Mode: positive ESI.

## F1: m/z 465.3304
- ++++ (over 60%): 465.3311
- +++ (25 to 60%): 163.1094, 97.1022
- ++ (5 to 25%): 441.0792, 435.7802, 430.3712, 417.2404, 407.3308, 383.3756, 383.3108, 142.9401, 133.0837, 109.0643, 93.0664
Fragments with one fitting formula: 97.1022 C7H13+. Retention 444 s.

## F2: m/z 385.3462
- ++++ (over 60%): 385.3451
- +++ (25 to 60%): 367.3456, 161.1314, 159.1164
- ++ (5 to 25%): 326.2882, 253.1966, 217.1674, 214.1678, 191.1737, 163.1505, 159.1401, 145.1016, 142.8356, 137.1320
Ion formula probably C27H45O+. Much of the strong signal is not assigned to this ion. Retention 495 s.

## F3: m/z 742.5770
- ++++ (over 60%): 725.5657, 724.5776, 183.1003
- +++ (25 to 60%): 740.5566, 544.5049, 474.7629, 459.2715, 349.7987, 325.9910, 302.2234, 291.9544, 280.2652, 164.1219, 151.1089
Ion formula probably C42H80NO9+. A better scan would help confirm this. Retention 568 s.

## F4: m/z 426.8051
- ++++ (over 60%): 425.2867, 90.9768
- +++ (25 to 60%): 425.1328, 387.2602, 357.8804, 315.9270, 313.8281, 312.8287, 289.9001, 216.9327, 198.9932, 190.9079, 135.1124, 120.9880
Ion formula probably C9H6Cl6NaO3S+. Much of the strong signal is not assigned to this ion. Retention 583 s.

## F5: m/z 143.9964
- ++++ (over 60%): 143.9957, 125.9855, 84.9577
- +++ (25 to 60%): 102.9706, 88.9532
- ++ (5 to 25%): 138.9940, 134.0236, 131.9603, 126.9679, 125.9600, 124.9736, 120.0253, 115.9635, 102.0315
Likely inorganic or metal-containing ion. A better scan would help confirm this. Retention 599 s.

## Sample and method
Study organism: Homo sapiens
Instrument: maXis
Preparation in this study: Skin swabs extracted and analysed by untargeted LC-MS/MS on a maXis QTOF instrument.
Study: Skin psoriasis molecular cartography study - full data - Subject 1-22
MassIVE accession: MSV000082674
